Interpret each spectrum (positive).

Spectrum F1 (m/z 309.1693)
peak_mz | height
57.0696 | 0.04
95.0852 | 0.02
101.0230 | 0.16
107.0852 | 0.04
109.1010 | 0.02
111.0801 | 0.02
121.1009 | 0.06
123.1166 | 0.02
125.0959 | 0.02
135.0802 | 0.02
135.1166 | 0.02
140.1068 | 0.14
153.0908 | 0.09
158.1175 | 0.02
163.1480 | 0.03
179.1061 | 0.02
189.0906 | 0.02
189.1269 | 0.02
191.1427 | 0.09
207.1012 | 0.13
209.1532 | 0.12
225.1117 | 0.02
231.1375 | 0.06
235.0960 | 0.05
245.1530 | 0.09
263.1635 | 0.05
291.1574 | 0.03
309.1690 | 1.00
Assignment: Likely formula C17H24O5 ([M+H]+, ion C17H25O5+). Confidence 0.80. RT = 1014 s.
Peak assignments: 309.1690: precursor; 263.1635: C16H23O3+ (CH2O2 lost); 245.1530: C16H21O2+ (CH2O2 + H2O lost); 235.0960: C13H15O4+ (C4H10O lost); 231.1375: C15H19O2+ (C2H6O3 lost); 225.1117: C12H17O4+ (C5H8O lost); 209.1532: C13H21O2+; 207.1012: C12H15O3+; 191.1427: C13H19O+; 189.1269: C13H17O+; 189.0906: C12H13O2+; 179.1061: C11H15O2+; 163.1480: C12H19+; 153.0908: C9H13O2+; 135.1166: C10H15+; 135.0802: C9H11O+; 125.0959: C8H13O+; 123.1166: C9H15+; 121.1009: C9H13+; 111.0801: C7H11O+; 109.1010: C8H13+; 107.0852: C8H11+; 101.0230: C4H5O3+; 95.0852: C7H11+; 57.0696: C4H9+

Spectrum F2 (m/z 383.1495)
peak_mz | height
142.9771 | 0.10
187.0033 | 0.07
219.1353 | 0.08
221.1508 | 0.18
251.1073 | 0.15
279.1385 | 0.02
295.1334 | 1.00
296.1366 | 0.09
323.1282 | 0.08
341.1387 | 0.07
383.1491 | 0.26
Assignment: Precursor loses C5H8O4 to 251.1073. Formula: undetermined. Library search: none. RT = 952 s

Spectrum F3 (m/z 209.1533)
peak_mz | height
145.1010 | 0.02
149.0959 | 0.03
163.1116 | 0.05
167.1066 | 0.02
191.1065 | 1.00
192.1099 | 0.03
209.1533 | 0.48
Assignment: The ion is C13H21O2+. Much of the strong signal is not assigned to this ion. RT = 946 s

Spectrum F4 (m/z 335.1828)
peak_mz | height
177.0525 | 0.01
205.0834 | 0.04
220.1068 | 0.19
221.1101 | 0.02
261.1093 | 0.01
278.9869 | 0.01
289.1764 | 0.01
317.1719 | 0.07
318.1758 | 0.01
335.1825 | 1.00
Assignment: Likely formula C17H28O5 ([M+Na]+, ion C17H28NaO5+). Confidence 0.78. RT = 856 s.
Peak assignments: 335.1825: precursor; 317.1719: C17H26NaO4+ (H2O lost); 205.0834: C10H14NaO3+; 177.0525: C8H10NaO3+

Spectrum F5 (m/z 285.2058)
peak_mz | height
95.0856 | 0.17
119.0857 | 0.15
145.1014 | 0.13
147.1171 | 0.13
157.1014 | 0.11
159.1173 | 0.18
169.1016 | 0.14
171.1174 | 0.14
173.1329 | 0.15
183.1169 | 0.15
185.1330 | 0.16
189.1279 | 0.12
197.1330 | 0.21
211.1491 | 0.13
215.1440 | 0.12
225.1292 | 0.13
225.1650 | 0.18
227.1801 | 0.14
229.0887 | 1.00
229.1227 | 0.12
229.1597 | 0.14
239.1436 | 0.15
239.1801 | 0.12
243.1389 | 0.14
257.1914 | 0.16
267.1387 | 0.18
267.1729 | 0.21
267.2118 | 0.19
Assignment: Ion formula probably C16H29O4+. This ion alone may not settle the call. RT = 911 s

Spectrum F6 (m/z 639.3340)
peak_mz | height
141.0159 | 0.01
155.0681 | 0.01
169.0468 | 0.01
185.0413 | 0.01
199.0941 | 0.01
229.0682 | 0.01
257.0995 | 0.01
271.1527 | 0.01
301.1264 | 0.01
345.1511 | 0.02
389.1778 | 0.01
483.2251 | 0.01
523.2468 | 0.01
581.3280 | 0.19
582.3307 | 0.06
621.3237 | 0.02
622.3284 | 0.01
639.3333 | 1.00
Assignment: Ion formula probably C31H52NaO12+. Confidence 0.61. RT = 928 s.
Peak assignments: 639.3333: precursor; 621.3237: C31H50NaO11+ (H2O lost); 581.3280: C29H50NaO10+ (C2H2O2 lost); 389.1778: C16H30NaO9+; 345.1511: C14H26NaO8+; 257.0995: C10H18NaO6+; 185.0413: C6H10NaO5+; 155.0681: C6H12NaO3+; 141.0159: C4H6NaO4+

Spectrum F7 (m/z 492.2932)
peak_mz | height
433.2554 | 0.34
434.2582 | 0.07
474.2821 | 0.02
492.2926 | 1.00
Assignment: Ion formula probably C25H43NNaO7+. Confidence 0.57. RT = 838 s.
Peak assignments: 492.2926: precursor; 474.2821: C25H41NNaO6+ (H2O lost); 433.2554: C23H38NaO6+ (C2H5NO lost)

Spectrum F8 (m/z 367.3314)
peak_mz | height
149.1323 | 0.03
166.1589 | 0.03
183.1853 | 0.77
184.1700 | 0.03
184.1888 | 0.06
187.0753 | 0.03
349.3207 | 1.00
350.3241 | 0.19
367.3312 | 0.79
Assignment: Tentatively 1,13-diazacyclotetracosane-2,14-dione, O=C1CCCCCCCCCCNC(=O)CCCCCCCCCCN1 (C22H42N2O2, [M+H]+). Confidence 0.56. RT = 959 s.
Ranked candidates for C22H42N2O2 [M+H]+: 1,13-diazacyclotetracosane-2,14-dione, O=C1CCCCCCCCCCNC(=O)CCCCCCCCCCN1, p=0.56; other, p=0.44
Peak assignments: 367.3312: precursor; 349.3207: C22H41N2O+ (H2O lost); 183.1853: C11H23N2+

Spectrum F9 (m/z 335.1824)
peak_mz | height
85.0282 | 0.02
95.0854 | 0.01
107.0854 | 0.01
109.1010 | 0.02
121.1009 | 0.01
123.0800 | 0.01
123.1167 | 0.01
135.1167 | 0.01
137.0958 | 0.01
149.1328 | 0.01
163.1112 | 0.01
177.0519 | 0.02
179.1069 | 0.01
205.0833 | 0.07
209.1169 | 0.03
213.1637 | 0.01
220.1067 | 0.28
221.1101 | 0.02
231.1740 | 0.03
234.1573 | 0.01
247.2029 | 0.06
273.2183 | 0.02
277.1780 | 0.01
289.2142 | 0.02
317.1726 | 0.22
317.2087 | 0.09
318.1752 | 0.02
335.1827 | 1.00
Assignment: Likely formula C17H28O5 ([M+Na]+, ion C17H28NaO5+). Confidence 0.72. RT = 978 s.
Peak assignments: 335.1827: precursor; 317.1726: C17H26NaO4+ (H2O lost); 277.1780: C15H26NaO3+ (C2H2O2 lost); 247.2029: C15H28NaO+ (C2O4 lost); 231.1740: C16H23O+; 209.1169: C12H17O3+; 205.0833: C10H14NaO3+; 177.0519: C8H10NaO3+; 137.0958: C9H13O+; 135.1167: C10H15+; 123.0800: C8H11O+; 121.1009: C9H13+; 109.1010: C8H13+; 85.0282: C4H5O2+

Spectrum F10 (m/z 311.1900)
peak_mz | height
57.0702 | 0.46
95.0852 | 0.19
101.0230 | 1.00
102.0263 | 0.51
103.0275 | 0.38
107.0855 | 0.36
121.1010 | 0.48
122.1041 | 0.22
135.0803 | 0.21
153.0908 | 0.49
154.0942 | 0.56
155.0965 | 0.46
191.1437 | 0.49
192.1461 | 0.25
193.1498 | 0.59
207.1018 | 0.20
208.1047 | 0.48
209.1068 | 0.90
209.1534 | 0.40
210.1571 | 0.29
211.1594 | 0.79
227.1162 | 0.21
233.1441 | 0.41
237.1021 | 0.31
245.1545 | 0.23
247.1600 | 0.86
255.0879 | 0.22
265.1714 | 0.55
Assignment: Precursor loses C6H6 to 233.1441. By mass alone: 135.0803 C9H11O+, 121.1010 C9H13+, 107.0855 C8H11+, 101.0230 C4H5O3+, 95.0852 C7H11+, 57.0702 C4H9+. Formula: undetermined. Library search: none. RT = 902 s

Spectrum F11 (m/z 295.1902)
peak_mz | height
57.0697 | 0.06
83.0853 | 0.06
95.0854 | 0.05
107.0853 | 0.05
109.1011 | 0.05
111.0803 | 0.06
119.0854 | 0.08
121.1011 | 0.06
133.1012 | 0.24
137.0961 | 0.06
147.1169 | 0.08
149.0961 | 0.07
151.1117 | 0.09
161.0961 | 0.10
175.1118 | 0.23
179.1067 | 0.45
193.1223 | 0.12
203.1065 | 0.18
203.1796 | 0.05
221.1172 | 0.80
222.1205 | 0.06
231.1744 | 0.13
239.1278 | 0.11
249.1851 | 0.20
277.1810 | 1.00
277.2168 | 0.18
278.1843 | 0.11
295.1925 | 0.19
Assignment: Likely formula C17H26O4 ([M+H]+, ion C17H27O4+). Confidence 0.94. RT = 889 s.
Ranked candidates for C17H26O4 [M+H]+: CC(C)(C)C1=CC(O)(CCC(=O)O)C=C(C(C)(C)C)C1=O, p=0.15; other, p=0.85
Peak assignments: 295.1925: precursor; 249.1851: C16H25O2+ (CH2O2 lost); 239.1278: C13H19O4+ (C4H8 lost); 231.1744: C16H23O+ (CH2O2 + H2O lost); 221.1172: C13H17O3+ (C4H10O lost); 203.1796: C15H23+ (C2H4O4 lost); 193.1223: C12H17O2+; 179.1067: C11H15O2+; 175.1118: C12H15O+; 161.0961: C11H13O+; 151.1117: C10H15O+; 149.0961: C10H13O+; 147.1169: C11H15+; 137.0961: C9H13O+; 133.1012: C10H13+; 121.1011: C9H13+; 119.0854: C9H11+; 111.0803: C7H11O+; 109.1011: C8H13+; 107.0853: C8H11+; 95.0854: C7H11+; 83.0853: C6H11+; 57.0697: C4H9+

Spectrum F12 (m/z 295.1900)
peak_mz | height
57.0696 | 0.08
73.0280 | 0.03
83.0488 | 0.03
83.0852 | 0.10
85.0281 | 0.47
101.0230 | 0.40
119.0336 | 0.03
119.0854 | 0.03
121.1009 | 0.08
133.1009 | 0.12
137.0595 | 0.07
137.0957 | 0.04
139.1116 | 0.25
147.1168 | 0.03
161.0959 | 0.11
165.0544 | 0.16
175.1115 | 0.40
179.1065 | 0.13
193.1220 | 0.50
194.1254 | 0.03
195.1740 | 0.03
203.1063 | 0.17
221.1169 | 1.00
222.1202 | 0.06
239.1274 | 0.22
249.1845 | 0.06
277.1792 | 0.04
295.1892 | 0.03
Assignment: Likely formula C17H26O4 ([M+H]+, ion C17H27O4+). Confidence 0.87. RT = 997 s.
Peak assignments: 295.1892: precursor; 277.1792: C17H25O3+ (H2O lost); 249.1845: C16H25O2+ (CH2O2 lost); 239.1274: C13H19O4+ (C4H8 lost); 221.1169: C13H17O3+ (C4H10O lost); 193.1220: C12H17O2+; 179.1065: C11H15O2+; 175.1115: C12H15O+; 165.0544: C9H9O3+; 161.0959: C11H13O+; 139.1116: C9H15O+; 137.0595: C8H9O2+; 133.1009: C10H13+; 121.1009: C9H13+; 101.0230: C4H5O3+; 85.0281: C4H5O2+; 83.0852: C6H11+; 57.0696: C4H9+

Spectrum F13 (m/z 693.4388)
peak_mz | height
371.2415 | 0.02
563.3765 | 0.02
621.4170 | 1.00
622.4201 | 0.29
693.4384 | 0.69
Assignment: Ion formula probably C33H66NaO13+. Confidence 0.62. RT = 994 s.
Ranked candidates for C33H66O13 [M+Na]+: CC(O)COC(C)COC(C)COC(C)COC(C)COC(C)COC(C)COC(C)COC(C)COC(C)COCCC(=O)O, p=0.49; other, p=0.51
Peak assignments: 693.4384: precursor; 621.4170: C30H62NaO11+ (C3H4O2 lost)

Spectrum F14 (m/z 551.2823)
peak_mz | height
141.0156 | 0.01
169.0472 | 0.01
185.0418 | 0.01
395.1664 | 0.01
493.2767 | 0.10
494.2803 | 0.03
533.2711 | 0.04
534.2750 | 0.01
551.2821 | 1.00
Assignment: Likely formula C27H44O10 ([M+Na]+, ion C27H44NaO10+). Confidence 0.73. RT = 904 s.
Peak assignments: 551.2821: precursor; 533.2711: C27H42NaO9+ (H2O lost); 493.2767: C25H42NaO8+ (C2H2O2 lost); 395.1664: C18H28NaO8+; 185.0418: C6H10NaO5+; 169.0472: C6H10NaO4+; 141.0156: C4H6NaO4+

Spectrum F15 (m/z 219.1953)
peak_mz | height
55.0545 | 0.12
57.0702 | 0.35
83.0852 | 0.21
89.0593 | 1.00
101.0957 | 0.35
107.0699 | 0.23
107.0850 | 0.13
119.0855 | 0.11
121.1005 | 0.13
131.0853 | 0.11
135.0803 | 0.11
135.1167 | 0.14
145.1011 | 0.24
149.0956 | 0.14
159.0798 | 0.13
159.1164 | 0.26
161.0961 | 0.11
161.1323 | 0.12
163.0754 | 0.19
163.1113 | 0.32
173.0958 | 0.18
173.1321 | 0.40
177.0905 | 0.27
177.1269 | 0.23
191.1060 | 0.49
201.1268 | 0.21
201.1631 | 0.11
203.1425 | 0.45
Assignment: The ion is C12H27O3+. RT = 1004 s

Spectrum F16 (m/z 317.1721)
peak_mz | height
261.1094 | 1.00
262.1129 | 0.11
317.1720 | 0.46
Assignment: Ion formula probably C17H26NaO4+. Confidence 0.83. RT = 1025 s.
Peak assignments: 317.1720: precursor; 261.1094: C13H18NaO4+ (C4H8 lost)

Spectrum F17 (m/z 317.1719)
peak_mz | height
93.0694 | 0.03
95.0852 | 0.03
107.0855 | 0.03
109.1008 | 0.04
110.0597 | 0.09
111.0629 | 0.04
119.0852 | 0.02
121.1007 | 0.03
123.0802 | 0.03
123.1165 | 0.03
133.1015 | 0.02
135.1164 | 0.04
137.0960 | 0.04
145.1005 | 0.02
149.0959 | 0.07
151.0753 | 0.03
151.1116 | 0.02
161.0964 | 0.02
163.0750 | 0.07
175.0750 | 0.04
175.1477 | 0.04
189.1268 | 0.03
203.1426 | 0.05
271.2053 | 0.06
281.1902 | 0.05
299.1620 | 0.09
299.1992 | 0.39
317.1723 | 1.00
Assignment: Likely formula C17H26O4 ([M+Na]+, ion C17H26NaO4+). RT = 963 s

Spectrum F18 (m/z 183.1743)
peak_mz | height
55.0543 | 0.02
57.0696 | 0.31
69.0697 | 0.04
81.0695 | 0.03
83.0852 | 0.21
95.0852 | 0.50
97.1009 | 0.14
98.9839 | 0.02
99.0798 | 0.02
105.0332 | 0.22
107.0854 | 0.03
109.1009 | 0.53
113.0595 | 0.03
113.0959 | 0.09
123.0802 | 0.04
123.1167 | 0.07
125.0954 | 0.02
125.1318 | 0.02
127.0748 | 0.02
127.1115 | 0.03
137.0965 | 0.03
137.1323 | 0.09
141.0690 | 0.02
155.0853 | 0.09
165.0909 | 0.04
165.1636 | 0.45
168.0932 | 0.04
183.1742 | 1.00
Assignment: Likely formula C12H22O ([M+H]+, ion C12H23O+). Confidence 0.82. RT = 956 s.
Peak assignments: 183.1742: precursor; 165.1636: C12H21+ (H2O lost); 137.1323: C10H17+ (C2H6O lost); 127.1115: C8H15O+ (C4H8 lost); 123.1167: C9H15+ (C3H8O lost); 113.0959: C7H13O+ (C5H10 lost); 109.1009: C8H13+ (C4H10O lost); 97.1009: C7H13+ (C5H10O lost); 95.0852: C7H11+ (C5H12O lost); 83.0852: C6H11+; 81.0695: C6H9+; 69.0697: C5H9+; 57.0696: C4H9+

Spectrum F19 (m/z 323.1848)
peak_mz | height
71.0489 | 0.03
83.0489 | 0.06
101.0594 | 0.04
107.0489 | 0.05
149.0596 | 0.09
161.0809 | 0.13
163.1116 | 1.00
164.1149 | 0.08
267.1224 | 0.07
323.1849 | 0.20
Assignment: Ion formula probably C18H27O5+. Confidence 0.60. RT = 931 s.
Ranked candidates for C18H26O5 [M+H]+: CC(C)(C)c1cc(CCC(=O)OCC2(CO)COC2)ccc1O (in silico), p=0.14; other, p=0.86
Peak assignments: 323.1849: precursor; 267.1224: C14H19O5+ (C4H8 lost); 163.1116: C11H15O+; 161.0809: C7H13O4+; 149.0596: C9H9O2+; 107.0489: C7H7O+; 101.0594: C5H9O2+; 83.0489: C5H7O+

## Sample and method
Source: Ostreopsis
Instrument: LTQ Orbitrap Elite
Sample: extract: PPL solid phase extraction at pH 8; material: culture supernatant
Project: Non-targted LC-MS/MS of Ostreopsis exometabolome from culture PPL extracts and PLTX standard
Keywords: Ostreopsis, DOM, exometabolome
Repository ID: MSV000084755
